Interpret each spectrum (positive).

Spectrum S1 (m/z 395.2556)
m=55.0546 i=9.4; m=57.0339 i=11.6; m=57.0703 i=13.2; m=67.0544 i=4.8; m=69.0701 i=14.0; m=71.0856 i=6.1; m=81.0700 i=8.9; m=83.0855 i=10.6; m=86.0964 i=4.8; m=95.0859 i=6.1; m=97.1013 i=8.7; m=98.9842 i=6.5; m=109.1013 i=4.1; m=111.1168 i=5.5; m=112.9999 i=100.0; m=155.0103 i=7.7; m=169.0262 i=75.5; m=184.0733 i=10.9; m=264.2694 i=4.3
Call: Tentative formulas, best first: C19H40O6P+ 0.69; C24H36NaO3+ 0.10. Top candidate: [M+H]+ of C19H39O6P. If C19H40O6P+: assigned ions: 169.0262 C4H10O5P+, 155.0103 C3H8O5P+, 112.9999 CH6O4P+, 111.1168 C8H15+, 109.1013 C8H13+, 98.9842 H4O4P+, 97.1013 C7H13+, 95.0859 C7H11+, 83.0855 C6H11+, 81.0700 C6H9+, 71.0856 C5H11+, 69.0701 C5H9+, 67.0544 C5H7+, 57.0703 C4H9+, 57.0339 C3H5O+, 55.0546 C4H7+. Eluted at 3.5 min.

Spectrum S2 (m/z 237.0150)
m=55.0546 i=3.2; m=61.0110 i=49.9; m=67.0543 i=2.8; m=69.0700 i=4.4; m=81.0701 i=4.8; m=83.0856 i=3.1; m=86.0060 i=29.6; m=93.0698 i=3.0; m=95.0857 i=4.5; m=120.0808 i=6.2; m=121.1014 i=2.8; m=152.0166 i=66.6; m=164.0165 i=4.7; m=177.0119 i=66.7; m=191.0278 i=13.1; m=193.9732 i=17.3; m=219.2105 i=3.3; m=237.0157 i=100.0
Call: Tentatively 2-(4,5-dihydro-1,3-thiazol-2-yl)-1,3-benzothiazol-6-ol, Oc1ccc2nc(C3=NCCS3)sc2c1 (C10H8N2OS2, [M+H]+). Eluted at 3.5 min.
Candidates for C10H8N2OS2 [M+H]+, with the chance of each: 2-(4,5-dihydro-1,3-thiazol-2-yl)-1,3-benzothiazol-6-ol, Oc1ccc2nc(C3=NCCS3)sc2c1 0.52; 2-(4,5-dihydro-1,3-thiazol-2-yl)-1,2-benzothiazol-3-one, O=c1c2ccccc2sn1C1=NCCS1 0.04; 2-(4,5-dihydro-1,3-thiazol-2-yl)-1,3-benzothiazol-4-ol, Oc1cccc2sc(C3=NCCS3)nc12 0.04; none of these 0.40
Peaks: m/z 61.0110 C2H5S+ (C8H4N2OS lost); m/z 86.0060 C3H4NS+ (C7H5NOS lost); m/z 152.0166 C7H6NOS+ (C3H3NS lost); m/z 164.0165 C8H6NOS+ (C2H3NS lost); m/z 177.0119 C8H5N2OS+ (C2H4S lost); m/z 191.0278 C9H7N2OS+ (CH2S lost); m/z 237.0157 C10H9N2OS2+ (precursor)

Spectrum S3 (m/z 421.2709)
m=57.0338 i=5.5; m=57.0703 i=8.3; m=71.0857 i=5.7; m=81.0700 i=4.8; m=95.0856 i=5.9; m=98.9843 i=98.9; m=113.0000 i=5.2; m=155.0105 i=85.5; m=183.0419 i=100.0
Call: Tentative composition C21H42O6P+. Eluted at 3.5 min.
Peaks: m/z 57.0338 C3H5O+; m/z 57.0703 C4H9+; m/z 71.0857 C5H11+; m/z 81.0700 C6H9+; m/z 95.0856 C7H11+; m/z 98.9843 H4O4P+; m/z 113.0000 CH6O4P+; m/z 155.0105 C3H8O5P+; m/z 183.0419 C5H12O5P+

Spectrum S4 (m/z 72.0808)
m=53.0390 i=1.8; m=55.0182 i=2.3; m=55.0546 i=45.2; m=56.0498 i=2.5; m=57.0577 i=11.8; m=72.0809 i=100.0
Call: The ion is C4H10N+. Eluted at 3.5 min.
Peaks: m/z 55.0546 C4H7+ (NH3 lost); m/z 56.0498 C3H6N+ (CH4 lost); m/z 72.0809 C4H10N+ (precursor)

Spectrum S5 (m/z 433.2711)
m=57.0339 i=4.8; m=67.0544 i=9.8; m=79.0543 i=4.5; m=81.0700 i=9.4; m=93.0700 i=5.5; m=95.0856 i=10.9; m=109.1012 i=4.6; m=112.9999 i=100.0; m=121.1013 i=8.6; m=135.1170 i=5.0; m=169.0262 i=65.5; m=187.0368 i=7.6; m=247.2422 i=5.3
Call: C22H42O6P+; most likely C22H41O6P as [M+H]+. No structure assigned. Eluted at 3.6 min.
Candidates, with the chance of each: CCCCCCCCC=CCCCCCCCC(=O)OCC1COP(=O)(OC)O1 as [M+H]+ 0.26; CCCCCC=CCC=CCCCCCCC=COCC(O)COP(=O)(O)OC as [M+H]+ (in silico) 0.09; CCCCCCCCC=CCCCCCCCC(=O)OCC(O)COP(=O)(O)OC as [M+H-H2O]+ 0.03; none of these 0.62
Peaks: m/z 57.0339 C3H5O+; m/z 67.0544 C5H7+; m/z 79.0543 C6H7+; m/z 81.0700 C6H9+; m/z 93.0700 C7H9+; m/z 95.0856 C7H11+; m/z 109.1012 C8H13+; m/z 112.9999 CH6O4P+; m/z 121.1013 C9H13+; m/z 135.1170 C10H15+; m/z 169.0262 C4H10O5P+; m/z 187.0368 C4H12O6P+; m/z 247.2422 C18H31+ (C4H11O6P lost)

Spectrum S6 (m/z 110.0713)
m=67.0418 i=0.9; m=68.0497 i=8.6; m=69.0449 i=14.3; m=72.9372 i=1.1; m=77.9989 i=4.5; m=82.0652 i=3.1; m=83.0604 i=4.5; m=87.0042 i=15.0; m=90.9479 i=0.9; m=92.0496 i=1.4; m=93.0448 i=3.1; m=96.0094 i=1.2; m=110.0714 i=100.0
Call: The ion is C5H8N3+. Eluted at 3.6 min.
Peaks: m/z 68.0497 C4H6N+ (CH2N2 lost); m/z 69.0449 C3H5N2+ (C2H3N lost); m/z 83.0604 C4H7N2+ (HCN lost); m/z 93.0448 C5H5N2+ (NH3 lost); m/z 110.0714 C5H8N3+ (precursor)

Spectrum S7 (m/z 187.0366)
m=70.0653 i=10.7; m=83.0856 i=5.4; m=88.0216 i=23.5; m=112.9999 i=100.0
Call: By mass alone: 70.0653 C4H8N+. Eluted at 3.6 min.

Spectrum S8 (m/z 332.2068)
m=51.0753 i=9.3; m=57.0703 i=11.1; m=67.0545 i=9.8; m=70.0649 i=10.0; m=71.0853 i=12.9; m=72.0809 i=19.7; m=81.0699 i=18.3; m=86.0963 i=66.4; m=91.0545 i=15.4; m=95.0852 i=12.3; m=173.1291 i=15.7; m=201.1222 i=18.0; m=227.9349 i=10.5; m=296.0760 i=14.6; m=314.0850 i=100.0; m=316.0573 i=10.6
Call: Tentative composition C16H30NO6+. A better scan would help confirm this. Eluted at 3.6 min.

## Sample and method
Organism or sample type: Mus musculus
MS platform: Q Exactive
Preparation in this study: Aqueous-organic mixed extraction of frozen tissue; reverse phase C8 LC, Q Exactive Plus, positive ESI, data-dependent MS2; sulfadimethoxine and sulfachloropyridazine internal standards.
Health: healthy
Material: cecum tissue
Method: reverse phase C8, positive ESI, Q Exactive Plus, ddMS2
Treatment: uninfected control
Time: 12 days post infection
Data set: Mice GIMap Large-Intestine Positive
Accession: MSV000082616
